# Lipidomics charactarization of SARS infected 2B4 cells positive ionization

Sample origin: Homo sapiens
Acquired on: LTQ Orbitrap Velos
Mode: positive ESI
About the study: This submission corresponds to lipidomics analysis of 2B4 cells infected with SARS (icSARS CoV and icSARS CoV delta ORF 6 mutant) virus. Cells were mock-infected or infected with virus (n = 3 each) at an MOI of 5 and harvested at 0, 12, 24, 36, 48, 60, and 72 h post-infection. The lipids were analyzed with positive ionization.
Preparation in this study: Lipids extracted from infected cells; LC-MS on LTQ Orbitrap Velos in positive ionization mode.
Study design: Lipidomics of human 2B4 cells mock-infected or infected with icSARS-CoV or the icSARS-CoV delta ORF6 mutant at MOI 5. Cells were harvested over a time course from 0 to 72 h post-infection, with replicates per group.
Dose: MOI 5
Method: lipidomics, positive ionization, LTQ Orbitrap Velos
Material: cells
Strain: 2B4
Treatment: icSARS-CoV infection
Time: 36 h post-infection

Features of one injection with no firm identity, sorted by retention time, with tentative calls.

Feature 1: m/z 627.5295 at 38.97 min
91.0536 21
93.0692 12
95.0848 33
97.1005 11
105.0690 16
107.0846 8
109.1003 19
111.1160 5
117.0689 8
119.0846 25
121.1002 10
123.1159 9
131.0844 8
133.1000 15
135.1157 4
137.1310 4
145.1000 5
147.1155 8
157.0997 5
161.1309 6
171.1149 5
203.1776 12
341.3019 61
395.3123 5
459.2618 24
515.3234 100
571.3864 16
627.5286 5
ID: Ion formula C41H71O4+; adduct and structure open. Likely class: Glycerolipids. Confidence 0.96.
Assigned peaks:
91.0536: C7H7+
93.0692: C7H9+
95.0848: C7H11+
97.1005: C7H13+
105.0690: C8H9+
107.0846: C8H11+
109.1003: C8H13+
111.1160: C8H15+
117.0689: C9H9+
119.0846: C9H11+
121.1002: C9H13+
123.1159: C9H15+
131.0844: C10H11+
133.1000: C10H13+
135.1157: C10H15+
145.1000: C11H13+
147.1155: C11H15+
157.0997: C12H13+
161.1309: C12H17+
171.1149: C13H15+
203.1776: C15H23+
341.3019: C21H41O3+
395.3123: C24H43O4+
627.5286: C41H71O4+ precursor

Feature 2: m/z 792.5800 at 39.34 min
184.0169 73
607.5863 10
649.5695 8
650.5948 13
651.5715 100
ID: Best ion formula, uncertain: C46H83NO7P+. A better scan would help confirm this.

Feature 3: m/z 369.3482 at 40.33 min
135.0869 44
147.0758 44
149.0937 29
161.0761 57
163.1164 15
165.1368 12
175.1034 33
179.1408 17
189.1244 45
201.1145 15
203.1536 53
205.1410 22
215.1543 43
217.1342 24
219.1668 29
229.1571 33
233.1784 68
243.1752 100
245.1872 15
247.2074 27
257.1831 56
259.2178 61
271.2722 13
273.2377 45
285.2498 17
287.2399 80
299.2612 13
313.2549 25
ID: Ion formula C27H45+; adduct and structure open. A better scan would help confirm this. Some main peaks are unassigned, so the spectrum may be mixed.

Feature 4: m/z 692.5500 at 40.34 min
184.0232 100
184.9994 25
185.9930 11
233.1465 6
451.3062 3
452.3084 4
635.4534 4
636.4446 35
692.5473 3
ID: Best ion formula, uncertain: C38H79NO7P+. A better scan would help confirm this.

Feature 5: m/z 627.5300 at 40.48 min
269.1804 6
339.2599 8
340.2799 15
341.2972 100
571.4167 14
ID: Best ion formula, uncertain: C41H71O4+. A better scan would help confirm this. Some main peaks are unassigned, so the spectrum may be mixed.

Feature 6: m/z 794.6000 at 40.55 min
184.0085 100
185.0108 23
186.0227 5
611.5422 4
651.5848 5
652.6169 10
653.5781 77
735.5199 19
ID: Ion formula C46H85NO7P+; adduct and structure open. A better scan would help confirm this.

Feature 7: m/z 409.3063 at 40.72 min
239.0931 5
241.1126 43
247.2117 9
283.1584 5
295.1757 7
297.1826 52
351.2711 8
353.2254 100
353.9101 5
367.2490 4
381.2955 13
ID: Best ion formula, uncertain: C28H41O2+. A better scan would help confirm this. Some main peaks are unassigned, so the spectrum may be mixed.

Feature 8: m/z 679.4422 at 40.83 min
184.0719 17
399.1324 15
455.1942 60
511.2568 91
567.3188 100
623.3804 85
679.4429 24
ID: Likely formula C42H63O5P ([M+H]+, ion C42H64O5P+). Likely class: Organic phosphoric acids and derivatives. Confidence 0.81.
Assigned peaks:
399.1324: C22H24O5P+
455.1942: C26H32O5P+
511.2568: C30H40O5P+
567.3188: C34H48O5P+
623.3804: C38H56O5P+ loss of C4H8
679.4429: C42H64O5P+ precursor

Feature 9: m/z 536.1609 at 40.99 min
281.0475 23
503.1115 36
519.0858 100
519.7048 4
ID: Reads as siloxane background ion. A better scan would help confirm this. Confidence 0.93.

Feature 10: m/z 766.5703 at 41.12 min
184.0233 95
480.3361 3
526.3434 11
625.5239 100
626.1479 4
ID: Best ion formula, uncertain: C44H81NO7P+. A better scan would help confirm this.

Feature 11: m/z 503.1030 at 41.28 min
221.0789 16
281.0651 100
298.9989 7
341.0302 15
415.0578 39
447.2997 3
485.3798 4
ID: Reads as siloxane background ion. A better scan would help confirm this. Confidence 0.93.

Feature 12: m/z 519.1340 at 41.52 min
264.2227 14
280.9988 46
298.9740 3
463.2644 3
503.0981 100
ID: Reads as siloxane background ion. A better scan would help confirm this. Confidence 0.93.

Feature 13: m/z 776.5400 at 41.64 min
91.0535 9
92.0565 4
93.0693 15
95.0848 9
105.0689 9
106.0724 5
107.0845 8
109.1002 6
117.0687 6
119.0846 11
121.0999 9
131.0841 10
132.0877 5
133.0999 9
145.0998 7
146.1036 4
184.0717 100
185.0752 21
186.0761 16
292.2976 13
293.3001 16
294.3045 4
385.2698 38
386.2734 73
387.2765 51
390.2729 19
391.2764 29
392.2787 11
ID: Low-mass fragments fit 145.0998 C11H13+, 133.0999 C10H13+, 131.0841 C10H11+, 121.0999 C9H13+, 119.0846 C9H11+, 117.0687 C9H9+, 109.1002 C8H13+, 107.0845 C8H11+, 105.0689 C8H9+, 95.0848 C7H11+, 93.0693 C7H9+, 91.0535 C7H7+. No confident formula. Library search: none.

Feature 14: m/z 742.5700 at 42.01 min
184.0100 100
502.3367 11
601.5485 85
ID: Best ion formula, uncertain: C42H81NO7P+. A better scan would help confirm this. Some main peaks are unassigned, so the spectrum may be mixed.

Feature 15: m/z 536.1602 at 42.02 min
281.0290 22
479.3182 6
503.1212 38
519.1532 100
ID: Reads as siloxane background ion. A better scan would help confirm this. Confidence 0.93.

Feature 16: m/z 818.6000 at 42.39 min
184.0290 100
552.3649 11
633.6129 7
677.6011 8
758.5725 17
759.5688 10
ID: Likely the lipid PC O-40:7 (C48H84NO7P, [M+H]+). A better scan would help confirm this. Confidence 0.75.
Assigned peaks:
633.6129: C42H81O3+

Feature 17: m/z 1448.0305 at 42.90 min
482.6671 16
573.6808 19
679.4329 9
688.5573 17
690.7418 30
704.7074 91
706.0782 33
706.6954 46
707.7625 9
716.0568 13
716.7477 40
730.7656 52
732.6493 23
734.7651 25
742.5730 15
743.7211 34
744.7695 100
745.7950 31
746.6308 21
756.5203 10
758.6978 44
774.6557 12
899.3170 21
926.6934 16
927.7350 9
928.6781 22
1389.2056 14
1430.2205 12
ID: Best ion formula, uncertain: C82H149N2O14P2+. Another ion of the same compound would help confirm this. Some main peaks are unassigned, so the spectrum may be mixed.

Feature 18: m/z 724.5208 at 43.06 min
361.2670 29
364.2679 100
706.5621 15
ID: Best ion formula, uncertain: C41H75NO7P+.

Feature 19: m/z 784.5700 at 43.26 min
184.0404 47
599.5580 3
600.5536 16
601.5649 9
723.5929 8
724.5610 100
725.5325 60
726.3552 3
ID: Best ion formula, uncertain: C42H82NNaO8P+. What was isolated is the M+2 isotope of that ion. Confidence 0.54.
